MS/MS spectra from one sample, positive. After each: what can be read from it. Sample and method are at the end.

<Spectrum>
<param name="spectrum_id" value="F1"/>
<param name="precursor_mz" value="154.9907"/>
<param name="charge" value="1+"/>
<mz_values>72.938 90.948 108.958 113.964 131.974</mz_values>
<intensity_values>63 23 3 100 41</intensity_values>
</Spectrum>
Likely inorganic or metal-containing ion. Confidence 0.80. RT 3.6 min.

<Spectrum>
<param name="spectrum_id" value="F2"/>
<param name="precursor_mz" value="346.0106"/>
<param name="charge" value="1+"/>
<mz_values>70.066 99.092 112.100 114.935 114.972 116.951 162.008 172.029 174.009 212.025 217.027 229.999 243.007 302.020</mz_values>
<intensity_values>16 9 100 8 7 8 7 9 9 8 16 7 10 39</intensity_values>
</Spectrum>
Losses from the precursor: CO2 to 302.020. Small ions: 99.092 C5H11N2+, 70.066 C4H8N+. RT 3.5 min.

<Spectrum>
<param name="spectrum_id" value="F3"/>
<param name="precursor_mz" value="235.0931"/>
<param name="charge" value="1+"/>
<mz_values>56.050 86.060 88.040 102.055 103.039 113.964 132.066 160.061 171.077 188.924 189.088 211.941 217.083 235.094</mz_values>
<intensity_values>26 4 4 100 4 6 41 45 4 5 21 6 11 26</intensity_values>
<ann>"C3H6N+" "C4H8NO+" "" "C4H8NO2+ (*CCNCC(=O)O)" "C4H7O3+" "" "C5H10NO3+" "C6H10NO4+ (*CCN(CC(=O)O)CC(=O)O)" "C7H11N2O3+ (loss of CH2O2 + H2O)" "" "C7H13N2O4+ (loss of CH2O2)" "" "C8H13N2O5+ (loss of H2O)" "precursor"</ann>
</Spectrum>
Likely Ethylenediaminetriacetic acid, O=C(O)CNCCN(CC(=O)O)CC(=O)O (C8H14N2O6, [M+H]+). Confidence 0.71. RT 1.4 min.
Possible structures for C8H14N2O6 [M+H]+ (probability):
  Ethylenediaminetriacetic acid, O=C(O)CNCCN(CC(=O)O)CC(=O)O, p=71%
  none of these, p=29%

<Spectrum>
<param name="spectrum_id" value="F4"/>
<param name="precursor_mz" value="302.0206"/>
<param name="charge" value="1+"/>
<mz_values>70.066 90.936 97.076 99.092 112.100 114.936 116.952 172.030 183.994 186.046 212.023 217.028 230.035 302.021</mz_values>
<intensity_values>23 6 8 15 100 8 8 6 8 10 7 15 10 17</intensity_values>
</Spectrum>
Small ions: 99.092 C5H11N2+, 97.076 C5H9N2+, 70.066 C4H8N+. RT 3.8 min.

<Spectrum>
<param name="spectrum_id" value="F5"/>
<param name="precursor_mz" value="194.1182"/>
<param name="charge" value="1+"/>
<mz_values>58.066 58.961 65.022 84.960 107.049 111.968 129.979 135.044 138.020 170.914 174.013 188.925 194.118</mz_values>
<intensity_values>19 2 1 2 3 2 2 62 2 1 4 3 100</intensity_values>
<ann>"C3H8N+" "" "" "" "C7H7O+ (loss of C4H9NO)" "" "" "C8H7O2+ (loss of C3H9N)" "" "" "" "" "precursor"</ann>
</Spectrum>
Likely formula C11H16NO2 ([M]+, ion C11H16NO2+). A better scan would help confirm this. Confidence 0.72. RT 3.3 min.
Possible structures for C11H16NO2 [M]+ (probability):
  (4-carboxyphenyl)methyl-trimethylazanium, C[N+](C)(C)Cc1ccc(C(=O)O)cc1, p=43%
  (3-carboxyphenyl)methyl-trimethylazanium, C[N+](C)(C)Cc1cccc(C(=O)O)c1, p=3%
  none of these, p=54%

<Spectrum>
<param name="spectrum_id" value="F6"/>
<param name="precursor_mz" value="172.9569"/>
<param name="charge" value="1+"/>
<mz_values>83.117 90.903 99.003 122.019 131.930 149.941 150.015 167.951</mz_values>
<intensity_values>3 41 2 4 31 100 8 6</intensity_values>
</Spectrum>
Likely inorganic or metal-containing ion. Confidence 0.80. RT 3.9 min.

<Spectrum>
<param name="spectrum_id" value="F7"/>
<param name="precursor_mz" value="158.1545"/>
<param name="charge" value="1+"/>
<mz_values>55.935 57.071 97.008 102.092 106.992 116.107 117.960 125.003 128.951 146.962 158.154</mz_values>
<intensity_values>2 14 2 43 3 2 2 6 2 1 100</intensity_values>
<ann>"" "C4H9+" "" "C5H12NO+ (loss of C4H8)" "" "" "" "" "" "" "precursor"</ann>
</Spectrum>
Ion formula C9H20NO+; adduct and structure open. A better scan would help confirm this. Confidence 0.98. RT 3.2 min.

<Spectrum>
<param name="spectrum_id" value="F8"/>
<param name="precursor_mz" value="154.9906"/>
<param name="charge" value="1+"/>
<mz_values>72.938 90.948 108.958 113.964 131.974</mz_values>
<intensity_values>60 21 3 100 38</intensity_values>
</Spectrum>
Likely inorganic or metal-containing ion. Confidence 0.80. RT 2.0 min.

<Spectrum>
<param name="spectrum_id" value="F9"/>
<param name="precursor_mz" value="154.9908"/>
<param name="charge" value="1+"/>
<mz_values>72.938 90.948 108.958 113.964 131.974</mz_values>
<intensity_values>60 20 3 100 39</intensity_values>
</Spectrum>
Likely inorganic or metal-containing ion. Confidence 0.80. RT 2.5 min.

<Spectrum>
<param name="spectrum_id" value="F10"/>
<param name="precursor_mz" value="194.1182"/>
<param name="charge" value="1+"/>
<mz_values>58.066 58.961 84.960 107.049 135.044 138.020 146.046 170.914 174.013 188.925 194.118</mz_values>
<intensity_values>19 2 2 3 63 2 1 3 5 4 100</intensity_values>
<ann>"C3H8N+" "" "" "" "C8H7O2+ (loss of C3H9N)" "" "" "" "" "" "precursor"</ann>
</Spectrum>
Likely formula C11H16NO2 ([M]+, ion C11H16NO2+). Confidence 0.78. RT 2.5 min.
Possible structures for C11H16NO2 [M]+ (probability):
  (4-carboxyphenyl)methyl-trimethylazanium, C[N+](C)(C)Cc1ccc(C(=O)O)cc1, p=48%
  (3-carboxyphenyl)methyl-trimethylazanium, C[N+](C)(C)Cc1cccc(C(=O)O)c1, p=3%
  none of these, p=49%

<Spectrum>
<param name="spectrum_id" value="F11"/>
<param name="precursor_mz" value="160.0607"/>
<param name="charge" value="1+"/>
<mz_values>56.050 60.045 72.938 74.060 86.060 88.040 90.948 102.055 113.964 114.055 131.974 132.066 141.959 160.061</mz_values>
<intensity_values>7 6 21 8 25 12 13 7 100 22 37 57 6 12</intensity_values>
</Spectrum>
Ion formula probably C6H10NO4+. Much of the strong signal is not assigned to this ion. RT 1.7 min.

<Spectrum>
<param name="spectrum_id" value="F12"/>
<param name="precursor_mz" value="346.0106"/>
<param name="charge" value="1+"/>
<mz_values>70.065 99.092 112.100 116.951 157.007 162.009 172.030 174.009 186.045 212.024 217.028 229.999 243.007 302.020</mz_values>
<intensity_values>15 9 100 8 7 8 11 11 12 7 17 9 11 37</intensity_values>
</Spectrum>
Losses from the precursor: CO2 to 302.020. Small ions: 99.092 C5H11N2+, 70.065 C4H8N+. RT 2.7 min.

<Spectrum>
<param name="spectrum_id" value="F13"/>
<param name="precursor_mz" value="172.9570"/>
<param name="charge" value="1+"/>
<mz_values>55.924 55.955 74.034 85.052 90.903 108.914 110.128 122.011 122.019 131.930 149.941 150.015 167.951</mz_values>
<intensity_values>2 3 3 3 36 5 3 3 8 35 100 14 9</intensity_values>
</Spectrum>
Likely inorganic or metal-containing ion. Confidence 0.80. RT 2.4 min.

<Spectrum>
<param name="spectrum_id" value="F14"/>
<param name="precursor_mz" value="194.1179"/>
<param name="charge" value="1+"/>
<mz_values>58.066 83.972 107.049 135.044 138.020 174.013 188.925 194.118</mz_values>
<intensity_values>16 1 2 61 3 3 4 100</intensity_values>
<ann>"C3H8N+" "" "" "C8H7O2+ (loss of C3H9N)" "" "" "" "precursor"</ann>
</Spectrum>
Likely formula C11H16NO2 ([M]+, ion C11H16NO2+). Confidence 0.78. RT 1.7 min.
Possible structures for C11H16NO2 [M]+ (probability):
  (4-carboxyphenyl)methyl-trimethylazanium, C[N+](C)(C)Cc1ccc(C(=O)O)cc1, p=48%
  (3-carboxyphenyl)methyl-trimethylazanium, C[N+](C)(C)Cc1cccc(C(=O)O)c1, p=3%
  none of these, p=49%

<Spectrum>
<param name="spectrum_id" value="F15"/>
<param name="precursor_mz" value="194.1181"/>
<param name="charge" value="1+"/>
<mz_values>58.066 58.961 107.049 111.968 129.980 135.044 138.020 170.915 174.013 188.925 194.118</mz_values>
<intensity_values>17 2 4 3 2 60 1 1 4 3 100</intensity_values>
<ann>"C3H8N+" "" "C7H7O+ (loss of C4H9NO)" "" "" "C8H7O2+ (loss of C3H9N)" "" "" "" "" "precursor"</ann>
</Spectrum>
Tentatively (4-carboxyphenyl)methyl-trimethylazanium, C[N+](C)(C)Cc1ccc(C(=O)O)cc1 (C11H16NO2, [M]+). Confidence 0.58. RT 3.8 min.
Possible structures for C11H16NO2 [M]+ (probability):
  (4-carboxyphenyl)methyl-trimethylazanium, C[N+](C)(C)Cc1ccc(C(=O)O)cc1, p=58%
  (3-carboxyphenyl)methyl-trimethylazanium, C[N+](C)(C)Cc1cccc(C(=O)O)c1, p=6%
  none of these, p=36%

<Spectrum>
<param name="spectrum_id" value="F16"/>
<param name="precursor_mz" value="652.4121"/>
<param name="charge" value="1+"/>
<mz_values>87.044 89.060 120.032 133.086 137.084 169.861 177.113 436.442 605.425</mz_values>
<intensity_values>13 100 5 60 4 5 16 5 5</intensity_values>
<ann>"C4H7O2+" "C4H9O2+ (*CCOCCO)" "" "C6H13O3+ (*CCOCCOCCO)" "" "" "C8H17O4+ (*CCOCCOCCOCCO)" "" ""</ann>
</Spectrum>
Likely HO-PEG14-OH, OCCOCCOCCOCCOCCOCCOCCOCCOCCOCCOCCOCCOCCOCCO (C28H58O15, [M+NH4]+). Class: Organooxygen compounds. Confidence 0.85. RT 2.0 min.
Possible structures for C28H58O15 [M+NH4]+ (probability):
  HO-PEG14-OH, OCCOCCOCCOCCOCCOCCOCCOCCOCCOCCOCCOCCOCCOCCO, p=85%
  none of these, p=15%

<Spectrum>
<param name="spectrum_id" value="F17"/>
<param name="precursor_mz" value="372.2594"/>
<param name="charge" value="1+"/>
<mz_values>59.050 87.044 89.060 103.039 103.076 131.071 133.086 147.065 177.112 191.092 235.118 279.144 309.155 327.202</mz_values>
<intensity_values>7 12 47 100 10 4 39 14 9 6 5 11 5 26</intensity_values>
<ann>"C3H7O+" "C4H7O2+" "C4H9O2+" "C4H7O3+" "C5H11O2+" "" "C6H13O3+" "C6H11O4+" "C8H17O4+" "C8H15O5+" "" "" "" "C14H31O8+ (loss of C2H7N)"</ann>
</Spectrum>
Likely formula C16H34O8 ([M+NH4]+, ion C16H38NO8+). Confidence 0.83. RT 1.8 min.
Possible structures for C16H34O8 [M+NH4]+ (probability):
  CCOCCOCCOCCOCCOCCOCCOCCO, p=13%
  none of these, p=87%

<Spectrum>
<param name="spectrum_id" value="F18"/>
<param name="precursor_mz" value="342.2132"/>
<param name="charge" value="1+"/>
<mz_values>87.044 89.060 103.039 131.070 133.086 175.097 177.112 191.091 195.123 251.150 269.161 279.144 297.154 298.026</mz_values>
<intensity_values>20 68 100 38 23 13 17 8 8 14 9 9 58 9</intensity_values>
<ann>"C4H7O2+" "C4H9O2+" "C4H7O3+" "C6H11O3+" "C6H13O3+" "C8H15O4+" "C8H17O4+" "" "C8H19O5+" "C11H23O6+ (loss of C3H9NO2)" "C11H25O7+ (loss of C3H7NO)" "C12H23O7+ (loss of C2H9NO)" "C12H25O8+ (loss of C2H7N)" ""</ann>
</Spectrum>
Tentatively CCOC(=O)COCCOCCOCCOCCOCCO or a related isomer (C14H28O8, [M+NH4]+). Confidence 0.51. RT 1.4 min.
Possible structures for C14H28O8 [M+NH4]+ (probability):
  CCOC(=O)COCCOCCOCCOCCOCCO, p=42%
  none of these, p=58%

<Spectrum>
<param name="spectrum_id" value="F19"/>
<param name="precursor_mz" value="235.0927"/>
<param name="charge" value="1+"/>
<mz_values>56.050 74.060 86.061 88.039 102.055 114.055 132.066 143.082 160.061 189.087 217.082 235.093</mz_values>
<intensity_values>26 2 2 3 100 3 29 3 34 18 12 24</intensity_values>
<ann>"C3H6N+" "" "" "" "C4H8NO2+ (*CCNCC(=O)O)" "" "C5H10NO3+" "" "C6H10NO4+ (*CCN(CC(=O)O)CC(=O)O)" "C7H13N2O4+ (loss of CH2O2)" "C8H13N2O5+ (loss of H2O)" "precursor"</ann>
</Spectrum>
Likely Ethylenediaminetriacetic acid, O=C(O)CNCCN(CC(=O)O)CC(=O)O (C8H14N2O6, [M+H]+). Class: Carboxylic acids and derivatives. Confidence 0.71. RT 0.8 min.
Possible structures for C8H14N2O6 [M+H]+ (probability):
  Ethylenediaminetriacetic acid, O=C(O)CNCCN(CC(=O)O)CC(=O)O, p=71%
  none of these, p=29%

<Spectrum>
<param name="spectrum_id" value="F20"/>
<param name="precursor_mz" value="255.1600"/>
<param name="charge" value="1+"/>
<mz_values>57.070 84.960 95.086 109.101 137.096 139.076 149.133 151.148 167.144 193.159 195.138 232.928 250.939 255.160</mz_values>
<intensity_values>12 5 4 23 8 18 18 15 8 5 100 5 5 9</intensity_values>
<ann>"C4H9+" "" "C7H11+" "C8H13+" "C9H13O+" "C8H11O2+" "C11H17+" "C11H19+" "C11H19O+ (loss of C3H4O3)" "C13H21O+ (loss of CH2O3)" "C12H19O2+ (loss of C2H4O2)" "" "" "precursor"</ann>
</Spectrum>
Likely formula C14H22O4 ([M+H]+, ion C14H23O4+). Confidence 0.89. RT 3.4 min.

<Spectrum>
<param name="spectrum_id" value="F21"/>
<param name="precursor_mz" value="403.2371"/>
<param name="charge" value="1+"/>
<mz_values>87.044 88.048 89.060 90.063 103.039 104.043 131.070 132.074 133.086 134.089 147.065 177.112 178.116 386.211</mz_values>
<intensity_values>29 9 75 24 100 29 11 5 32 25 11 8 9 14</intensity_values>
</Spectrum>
Losses from the precursor: NH3 to 386.211. Small ions: 103.039 C4H7O3+, 89.060 C4H9O2+, 87.044 C4H7O2+. Formula candidates: C18H35N4O4S+ 0.13. RT 1.9 min.

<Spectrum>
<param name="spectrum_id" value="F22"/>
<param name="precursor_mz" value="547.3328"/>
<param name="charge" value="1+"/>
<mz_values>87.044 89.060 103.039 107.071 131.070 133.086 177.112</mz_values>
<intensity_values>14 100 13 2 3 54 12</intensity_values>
<ann>"C4H7O2+" "C4H9O2+ (*CCOCCO)" "C4H7O3+" "" "" "C6H13O3+ (*CCOCCOCCO)" "C8H17O4+ (*CCOCCOCCOCCO)"</ann>
</Spectrum>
Likely dodecaethylene glycol, OCCOCCOCCOCCOCCOCCOCCOCCOCCOCCOCCOCCO (C24H50O13, [M+H]+). Confidence 0.84. RT 1.9 min.
Possible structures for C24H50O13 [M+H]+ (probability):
  dodecaethylene glycol, OCCOCCOCCOCCOCCOCCOCCOCCOCCOCCOCCOCCO, p=84%
  none of these, p=16%

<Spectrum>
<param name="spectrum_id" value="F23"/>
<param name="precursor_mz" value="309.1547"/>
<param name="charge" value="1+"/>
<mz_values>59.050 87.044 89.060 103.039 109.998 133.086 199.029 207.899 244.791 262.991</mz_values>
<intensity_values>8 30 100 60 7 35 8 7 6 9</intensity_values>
<ann>"C3H7O+" "C4H7O2+" "C4H9O2+" "C4H7O3+" "" "C6H13O3+" "" "" "" ""</ann>
</Spectrum>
Ion formula probably C13H25O8+. A better scan would help confirm this. Confidence 0.77. RT 1.9 min.

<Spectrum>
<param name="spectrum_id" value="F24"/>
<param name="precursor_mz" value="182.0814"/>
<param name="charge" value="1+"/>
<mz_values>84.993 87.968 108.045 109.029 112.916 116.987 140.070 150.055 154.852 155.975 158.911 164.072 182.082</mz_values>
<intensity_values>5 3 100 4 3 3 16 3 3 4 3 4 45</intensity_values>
<ann>"C3HO3+ (loss of C6H11N)" "" "C6H6NO+ (loss of C3H6O2)" "C6H5O2+ (loss of C3H7NO)" "" "" "C7H10NO2+ (loss of C2H2O)" "" "" "" "" "C9H10NO2+ (loss of H2O)" "precursor"</ann>
</Spectrum>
Tentatively N-(4-hydroxy-3-methoxyphenyl)acetamide, COc1cc(NC(C)=O)ccc1O (C9H11NO3, [M+H]+). Confidence 0.52. RT 0.9 min.
Possible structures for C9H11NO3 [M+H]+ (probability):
  N-(4-hydroxy-3-methoxyphenyl)acetamide, COc1cc(NC(C)=O)ccc1O, p=52%
  N-(3-hydroxy-4-methoxyphenyl)acetamide, COc1ccc(NC(C)=O)cc1O, p=9%
  none of these, p=39%

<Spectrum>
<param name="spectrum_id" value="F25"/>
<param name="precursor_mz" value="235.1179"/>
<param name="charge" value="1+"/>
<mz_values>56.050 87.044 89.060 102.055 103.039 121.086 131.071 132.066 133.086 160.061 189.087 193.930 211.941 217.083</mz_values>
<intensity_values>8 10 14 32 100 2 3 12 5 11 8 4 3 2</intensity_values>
<ann>"" "C4H7O2+" "C4H9O2+" "" "C4H7O3+" "" "" "" "C6H13O3+" "" "" "" "" ""</ann>
</Spectrum>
Ion formula probably C10H19O6+. Confidence 0.77. RT 1.8 min.
Possible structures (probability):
  O=C1COCCOCCOCCOCCO1 as [M+H]+ (in silico), p=11%
  O=C(CO)OCCOCCOCCOCCO as [M+H-H2O]+, p=3%
  none of these, p=86%

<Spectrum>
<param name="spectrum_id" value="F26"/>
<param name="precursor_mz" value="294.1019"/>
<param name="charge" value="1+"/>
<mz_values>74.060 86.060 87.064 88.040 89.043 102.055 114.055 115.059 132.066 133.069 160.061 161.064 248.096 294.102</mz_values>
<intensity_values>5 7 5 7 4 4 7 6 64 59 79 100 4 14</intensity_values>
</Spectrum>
Ion formula C10H17N2O8+; adduct and structure open. The selected precursor is its M+1 isotope peak. RT 1.0 min.

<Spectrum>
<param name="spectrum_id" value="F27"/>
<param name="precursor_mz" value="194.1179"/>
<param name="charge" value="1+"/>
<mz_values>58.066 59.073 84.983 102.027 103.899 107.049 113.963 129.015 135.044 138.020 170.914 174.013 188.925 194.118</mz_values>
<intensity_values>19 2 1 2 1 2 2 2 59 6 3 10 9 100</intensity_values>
<ann>"C3H8N+" "" "" "" "" "" "" "" "C8H7O2+ (loss of C3H9N)" "" "" "" "" "precursor"</ann>
</Spectrum>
Likely formula C11H16NO2 ([M]+, ion C11H16NO2+). Confidence 0.77. RT 1.0 min.
Possible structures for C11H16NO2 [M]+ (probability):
  (4-carboxyphenyl)methyl-trimethylazanium, C[N+](C)(C)Cc1ccc(C(=O)O)cc1, p=48%
  (3-carboxyphenyl)methyl-trimethylazanium, C[N+](C)(C)Cc1cccc(C(=O)O)c1, p=3%
  none of these, p=49%

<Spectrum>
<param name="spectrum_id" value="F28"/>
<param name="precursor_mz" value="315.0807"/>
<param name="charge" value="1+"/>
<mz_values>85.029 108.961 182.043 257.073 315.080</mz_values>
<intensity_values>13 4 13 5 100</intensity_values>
<ann>"C4H5O2+" "" "C6H9NNaO4+" "" "precursor"</ann>
</Spectrum>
Likely EDTA, O=C(O)CN(CCN(CC(=O)O)CC(=O)O)CC(=O)O (C10H16N2O8, [M+Na]+). Confidence 0.86. RT 3.0 min.
Possible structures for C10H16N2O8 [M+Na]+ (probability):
  EDTA, O=C(O)CN(CCN(CC(=O)O)CC(=O)O)CC(=O)O, p=86%
  none of these, p=14%

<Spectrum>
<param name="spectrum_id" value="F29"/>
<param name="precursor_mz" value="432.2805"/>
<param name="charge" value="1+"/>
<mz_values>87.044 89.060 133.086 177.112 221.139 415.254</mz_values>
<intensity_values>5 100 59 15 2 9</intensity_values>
<ann>"C4H7O2+" "C4H9O2+ (*CCOCCO)" "C6H13O3+ (*CCOCCOCCO)" "C8H17O4+ (*CCOCCOCCOCCO)" "" "C18H39O10+ (loss of NH3)"</ann>
</Spectrum>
Likely Nonaethylene glycol, OCCOCCOCCOCCOCCOCCOCCOCCOCCO (C18H38O10, [M+NH4]+). Class: Organooxygen compounds. Confidence 0.88. RT 1.9 min.
Possible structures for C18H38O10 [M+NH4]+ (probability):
  Nonaethylene glycol, OCCOCCOCCOCCOCCOCCOCCOCCOCCO, p=88%
  none of these, p=12%

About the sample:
Source: Homo sapiens
Mass spectrometer: Q Exactive
Study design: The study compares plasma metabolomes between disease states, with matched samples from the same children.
Extract: methanol-water 4:1
Clinical group: other illness (unspecified)
Method: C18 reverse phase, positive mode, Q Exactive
Material: blood plasma
Study: Kawasaki Disease - Blood Plasma - Untargeted LC-MS
